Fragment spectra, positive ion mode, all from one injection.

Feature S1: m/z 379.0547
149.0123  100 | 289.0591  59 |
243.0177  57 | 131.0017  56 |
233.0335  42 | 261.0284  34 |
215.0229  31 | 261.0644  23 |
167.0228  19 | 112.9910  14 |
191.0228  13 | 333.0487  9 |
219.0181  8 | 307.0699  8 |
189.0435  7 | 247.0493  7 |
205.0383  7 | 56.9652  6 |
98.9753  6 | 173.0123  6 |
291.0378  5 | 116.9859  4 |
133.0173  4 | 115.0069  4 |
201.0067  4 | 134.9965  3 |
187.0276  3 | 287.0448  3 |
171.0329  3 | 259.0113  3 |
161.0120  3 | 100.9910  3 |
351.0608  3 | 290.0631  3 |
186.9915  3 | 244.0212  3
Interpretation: Likely metal adduct ion. Observed at 0.6 min.

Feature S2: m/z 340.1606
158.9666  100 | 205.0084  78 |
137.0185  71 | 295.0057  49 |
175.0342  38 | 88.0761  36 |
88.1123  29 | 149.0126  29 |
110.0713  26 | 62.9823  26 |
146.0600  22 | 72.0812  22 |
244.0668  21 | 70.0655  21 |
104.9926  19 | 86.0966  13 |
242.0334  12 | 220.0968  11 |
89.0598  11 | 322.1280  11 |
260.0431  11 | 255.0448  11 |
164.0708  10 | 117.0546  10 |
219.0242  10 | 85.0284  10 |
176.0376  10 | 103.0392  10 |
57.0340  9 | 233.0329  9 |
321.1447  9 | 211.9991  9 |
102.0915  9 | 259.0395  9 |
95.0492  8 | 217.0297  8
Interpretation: By mass alone: 117.0546 C5H9O3+, 110.0713 C5H8N3+, 103.0392 C4H7O3+, 102.0915 C5H12NO+, 95.0492 C6H7O+, 89.0598 C4H9O2+, 88.1123 C5H14N+, 88.0761 C4H10NO+, 86.0966 C5H12N+, 85.0284 C4H5O2+, 72.0812 C4H10N+, 70.0655 C4H8N+, 57.0340 C3H5O+. Possible markers: 110.0713 (histidine immonium), 70.0655 (proline immonium). Observed at 0.6 min.

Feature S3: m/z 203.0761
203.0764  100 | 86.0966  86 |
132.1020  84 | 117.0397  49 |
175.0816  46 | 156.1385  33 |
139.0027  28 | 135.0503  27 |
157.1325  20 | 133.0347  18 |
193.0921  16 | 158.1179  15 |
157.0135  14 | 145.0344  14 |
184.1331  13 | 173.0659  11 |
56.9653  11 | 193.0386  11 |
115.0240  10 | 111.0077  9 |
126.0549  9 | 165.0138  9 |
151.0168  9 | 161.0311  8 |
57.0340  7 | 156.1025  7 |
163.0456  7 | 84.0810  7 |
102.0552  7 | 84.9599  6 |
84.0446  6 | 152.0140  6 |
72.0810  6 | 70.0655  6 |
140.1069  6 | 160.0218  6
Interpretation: Precursor loses CO to 175.0816, CH2O to 173.0659. By mass alone: 132.1020 C6H14NO2+, 102.0552 C4H8NO2+, 57.0340 C3H5O+. Observed at 0.6 min.

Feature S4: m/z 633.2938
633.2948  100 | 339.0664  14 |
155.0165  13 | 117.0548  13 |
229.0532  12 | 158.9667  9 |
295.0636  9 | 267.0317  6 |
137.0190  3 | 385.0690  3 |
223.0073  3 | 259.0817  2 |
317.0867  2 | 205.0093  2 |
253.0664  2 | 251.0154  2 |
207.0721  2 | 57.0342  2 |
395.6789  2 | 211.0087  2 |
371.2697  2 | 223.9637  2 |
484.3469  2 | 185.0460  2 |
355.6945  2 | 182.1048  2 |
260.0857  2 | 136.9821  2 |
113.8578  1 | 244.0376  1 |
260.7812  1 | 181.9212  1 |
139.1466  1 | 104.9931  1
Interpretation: By mass alone: 117.0548 C5H9O3+, 57.0342 C3H5O+. Observed at 0.5 min.

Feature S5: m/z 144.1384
144.1384  100 C8H18NO+ (precursor) | 98.0965  52 C6H12N+ (C2H6O lost) |
84.9598  37 | 99.0441  32 |
126.1278  29 C8H16N+ (H2O lost) | 70.0655  28 C4H8N+ (C4H10O lost) |
84.0809  24 C5H10N+ (C3H8O lost) | 128.1070  13 C7H14NO+ (CH4 lost) |
98.0602  11 | 71.0495  10 C4H7O+ (C4H11N lost) |
133.0345  8 | 127.0391  7 |
100.0243  7 | 102.9703  6 |
102.0219  6 | 85.0649  5 C5H9O+ (C3H9N lost) |
76.0265  5 | 86.0966  4 C5H12N+ (C3H6O lost) |
121.9662  4 | 67.0546  4 C5H7+ (C3H11NO lost) |
103.0241  4 | 81.0701  4 C6H9+ (C2H9NO lost) |
55.0547  4 C4H7+ (C4H11NO lost) | 113.0233  4 |
116.0337  3 | 117.0399  3 |
71.0688  3 | 81.0337  3 |
85.0285  3 | 122.0193  3 |
118.0349  3 | 57.0340  3 C3H5O+ (C5H13N lost) |
130.0167  3 | 105.0034  3 |
99.0997  2 | 126.0550  2
Interpretation: Ion C8H18NO+, likely [M+H]+ of C8H17NO; structure open. Observed at 0.4 min.

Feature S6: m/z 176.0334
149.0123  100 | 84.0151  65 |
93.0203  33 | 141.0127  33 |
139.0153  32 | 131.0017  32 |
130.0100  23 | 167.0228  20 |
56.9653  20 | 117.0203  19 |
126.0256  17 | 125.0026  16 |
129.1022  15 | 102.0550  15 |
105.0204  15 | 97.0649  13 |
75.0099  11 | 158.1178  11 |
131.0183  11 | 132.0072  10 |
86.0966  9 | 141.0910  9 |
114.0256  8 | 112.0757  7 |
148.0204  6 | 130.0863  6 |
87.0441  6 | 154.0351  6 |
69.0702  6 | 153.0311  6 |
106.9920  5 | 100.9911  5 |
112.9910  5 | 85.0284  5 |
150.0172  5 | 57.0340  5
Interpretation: By mass alone: 102.0550 C4H8NO2+, 97.0649 C6H9O+, 85.0284 C4H5O2+. Observed at 0.6 min.

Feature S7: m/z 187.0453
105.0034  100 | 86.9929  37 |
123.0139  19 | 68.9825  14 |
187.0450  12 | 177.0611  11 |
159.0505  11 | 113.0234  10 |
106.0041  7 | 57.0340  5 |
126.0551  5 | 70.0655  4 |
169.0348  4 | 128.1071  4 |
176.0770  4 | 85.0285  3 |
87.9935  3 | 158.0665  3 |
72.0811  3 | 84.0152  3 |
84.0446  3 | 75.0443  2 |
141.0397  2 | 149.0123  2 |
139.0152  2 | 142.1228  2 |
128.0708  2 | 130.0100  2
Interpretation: Precursor loses CO to 159.0505. Observed at 0.5 min.

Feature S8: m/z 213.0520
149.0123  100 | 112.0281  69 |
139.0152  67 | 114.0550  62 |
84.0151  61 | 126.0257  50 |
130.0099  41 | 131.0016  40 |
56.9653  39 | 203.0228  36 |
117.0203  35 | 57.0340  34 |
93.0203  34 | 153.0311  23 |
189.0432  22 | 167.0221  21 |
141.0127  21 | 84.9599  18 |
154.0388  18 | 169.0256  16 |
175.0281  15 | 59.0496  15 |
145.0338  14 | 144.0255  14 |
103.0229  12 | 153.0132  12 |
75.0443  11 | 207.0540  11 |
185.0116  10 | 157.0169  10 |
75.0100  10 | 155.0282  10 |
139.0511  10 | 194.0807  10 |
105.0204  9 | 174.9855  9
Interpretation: Tentative composition C11H10NaO3+. This ion alone may not settle the call. Some main peaks are unassigned, so the spectrum may be mixed. Observed at 0.7 min.

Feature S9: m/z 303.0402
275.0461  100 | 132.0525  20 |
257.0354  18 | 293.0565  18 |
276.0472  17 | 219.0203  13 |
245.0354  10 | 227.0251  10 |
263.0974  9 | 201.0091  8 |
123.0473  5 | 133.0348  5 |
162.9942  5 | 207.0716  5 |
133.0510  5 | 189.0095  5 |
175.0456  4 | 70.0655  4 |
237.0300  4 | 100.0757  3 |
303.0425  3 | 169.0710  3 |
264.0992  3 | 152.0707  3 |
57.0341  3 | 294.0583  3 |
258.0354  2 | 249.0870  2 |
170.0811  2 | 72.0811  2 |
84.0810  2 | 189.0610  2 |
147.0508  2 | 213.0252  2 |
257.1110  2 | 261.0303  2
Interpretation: Precursor loses CO to 275.0461, CH2O2 to 257.0354. Observed at 0.3 min.

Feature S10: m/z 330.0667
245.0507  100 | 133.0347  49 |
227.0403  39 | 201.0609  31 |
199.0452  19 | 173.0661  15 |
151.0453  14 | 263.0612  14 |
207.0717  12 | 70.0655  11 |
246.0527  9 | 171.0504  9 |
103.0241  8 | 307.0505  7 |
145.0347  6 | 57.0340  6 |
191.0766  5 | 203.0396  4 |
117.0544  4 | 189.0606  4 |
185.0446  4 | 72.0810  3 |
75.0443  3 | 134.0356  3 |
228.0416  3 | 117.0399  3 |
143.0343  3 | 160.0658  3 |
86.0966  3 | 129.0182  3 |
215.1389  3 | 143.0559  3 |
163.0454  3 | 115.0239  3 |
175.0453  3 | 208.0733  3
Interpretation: By mass alone: 70.0655 C4H8N+, 57.0340 C3H5O+. Observed at 0.4 min.

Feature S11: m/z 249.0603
232.0831  100 | 129.0183  68 C5H5O4+ |
57.0340  49 C3H5O+ | 139.0027  33 |
75.0443  33 C3H7O2+ | 231.0512  29 |
157.0134  24 C6H5O5+ (C3H8O3 lost) | 203.0556  23 C8H11O6+ (CH2O2 lost) |
143.0341  16 C6H7O4+ | 221.0335  16 |
185.0446  14 C8H9O5+ (CH2O2 + H2O lost) | 148.0620  13 |
111.0077  11 C5H3O3+ | 133.0174  11 |
103.0390  10 C4H7O3+ | 175.0866  9 |
203.0774  9 | 249.0616  9 C9H13O8+ (precursor) |
177.0438  8 | 113.0234  7 C5H5O3+ |
158.0600  6 | 151.0278  5 |
68.9974  5 C3HO2+ | 86.0601  5 |
203.0251  5 | 175.0988  5 |
231.0744  5 | 204.0894  5 |
56.9653  4 | 133.0343  4 |
86.0965  4 | 186.0769  4 |
70.0654  4 | 85.0286  4 |
72.0811  4 | 147.0506  4
Interpretation: Composition C9H13O8+; not identified further. Observed at 0.4 min.

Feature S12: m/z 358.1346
287.0757  100 C12H15O8+ (H9NO3 lost) | 305.0861  70 C12H17O9+ (2 H2O + NH3 lost) |
323.0971  53 C12H19O10+ (H2O + NH3 lost) | 185.0445  44 C8H9O5+ |
143.0340  41 C6H7O4+ | 57.0340  34 C3H5O+ |
213.0395  30 C9H9O6+ | 203.0550  30 |
75.0443  25 C3H7O2+ | 129.0182  24 C5H5O4+ |
139.0026  21 | 277.0915  15 C11H17O8+ (CH7NO3 lost) |
157.0133  14 C6H5O5+ | 231.0501  13 C9H11O7+ |
93.0547  7 C3H9O3+ | 288.0792  6 |
249.0604  6 C9H13O8+ | 117.0546  5 C5H9O3+ |
103.0390  5 C4H7O3+ | 141.0547  5 C7H9O3+ |
111.0077  5 C5H3O3+ | 259.0813  4 C11H15O7+ (CH9NO4 lost) |
261.0965  4 | 306.0898  4 |
242.1136  3 | 324.1010  3 |
189.0393  3 | 113.0233  3 |
87.0076  2 | 187.0605  2
Interpretation: [M+NH4]+ of C12H20O11; best candidate, uncertain: O=C(CC(O)(CC(=O)OCC(O)CO)C(=O)O)OCC(O)CO. Observed at 0.4 min.
Possible structures for C12H20O11 [M+NH4]+ (probability): O=C(CC(O)(CC(=O)OCC(O)CO)C(=O)O)OCC(O)CO, p=52% | O=C(O)CC(O)(CC(=O)OCC(O)CO)C(=O)OCC(O)CO, p=12% | other, p=36%

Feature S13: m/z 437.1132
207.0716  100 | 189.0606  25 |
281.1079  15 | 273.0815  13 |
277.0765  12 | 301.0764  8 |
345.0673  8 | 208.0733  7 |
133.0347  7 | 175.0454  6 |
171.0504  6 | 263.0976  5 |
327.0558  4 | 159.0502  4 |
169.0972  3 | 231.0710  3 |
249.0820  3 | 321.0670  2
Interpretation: Candidate ion formulas, none certain: C18H21N4O7S+, score 0.09. Observed at 0.4 min.

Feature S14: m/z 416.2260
197.0923  100 C9H13N2O3+ | 416.2259  91 C16H30N7O6+ (precursor) |
153.0661  88 C7H9N2O2+ | 169.0973  79 C8H13N2O2+ |
286.1395  65 C12H20N3O5+ | 89.0598  65 C4H9O2+ |
328.1614  63 C13H22N5O5+ (C3H8N2O lost) | 211.1192  48 C9H15N4O2+ |
138.0663  41 C6H8N3O+ | 226.1299  39 C9H16N5O2+ |
133.0861  37 | 268.1291  30 C12H18N3O4+ |
398.2149  25 C16H28N7O5+ (H2O lost) | 239.1144  24 C10H15N4O3+ |
399.1985  23 C16H27N6O6+ (NH3 lost) | 179.0817  22 C9H11N2O2+ |
110.0712  20 C5H8N3+ | 209.1034  20 C9H13N4O2+ |
191.1028  19 C7H15N2O4+ | 156.0769  17 C6H10N3O2+ |
75.0442  16 C3H7O2+ | 85.0762  14 C4H9N2+ |
73.0288  14 C3H5O2+ | 151.0867  14 C8H11N2O+ |
373.1828  13 C14H25N6O6+ (C2H5N lost) | 57.0342  12 C3H5O+ |
70.0656  11 C4H8N+ | 227.0403  10 C7H7N4O5+ |
139.0867  10 C7H11N2O+ | 245.0514  10 C7H9N4O6+ |
89.0712  10 C3H9N2O+ | 329.1643  9 |
310.1519  9 C13H20N5O4+ | 125.0710  9 C6H9N2O+ |
181.1087  8 C8H13N4O+ | 177.1123  8 C8H17O4+
Interpretation: Tentative composition C16H30N7O6+. Observed at 0.4 min.

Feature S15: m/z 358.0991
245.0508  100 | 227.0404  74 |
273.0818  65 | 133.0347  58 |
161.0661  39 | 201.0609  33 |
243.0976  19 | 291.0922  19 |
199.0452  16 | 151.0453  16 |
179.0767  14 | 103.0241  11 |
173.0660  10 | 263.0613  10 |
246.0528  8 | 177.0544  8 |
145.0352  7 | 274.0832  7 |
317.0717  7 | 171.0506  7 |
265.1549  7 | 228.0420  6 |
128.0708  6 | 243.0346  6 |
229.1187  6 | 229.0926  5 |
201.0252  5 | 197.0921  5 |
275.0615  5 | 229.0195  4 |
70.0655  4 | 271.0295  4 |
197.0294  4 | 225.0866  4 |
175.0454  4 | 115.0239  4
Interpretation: By mass alone: 128.0708 C6H10NO2+. Observed at 0.5 min.

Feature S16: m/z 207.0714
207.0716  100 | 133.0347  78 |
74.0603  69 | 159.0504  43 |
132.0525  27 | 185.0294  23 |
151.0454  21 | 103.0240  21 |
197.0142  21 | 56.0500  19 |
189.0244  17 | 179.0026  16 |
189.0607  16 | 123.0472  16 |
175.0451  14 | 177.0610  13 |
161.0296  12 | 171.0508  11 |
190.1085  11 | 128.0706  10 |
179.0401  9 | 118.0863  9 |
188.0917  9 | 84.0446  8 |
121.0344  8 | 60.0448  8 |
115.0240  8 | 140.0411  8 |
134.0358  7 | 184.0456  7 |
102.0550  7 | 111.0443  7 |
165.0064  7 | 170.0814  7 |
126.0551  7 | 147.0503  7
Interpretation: Precursor loses H2O to 189.0607, CH2O to 177.0610, CH4O to 175.0451, C2H6O to 161.0296. Observed at 0.3 min.

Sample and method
Source: Homo sapiens
Instrument: Q Exactive
Study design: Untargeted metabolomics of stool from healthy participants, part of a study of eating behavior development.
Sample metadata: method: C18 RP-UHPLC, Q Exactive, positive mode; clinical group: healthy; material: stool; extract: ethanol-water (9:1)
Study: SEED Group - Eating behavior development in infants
Keywords: Metabolomics
Accession: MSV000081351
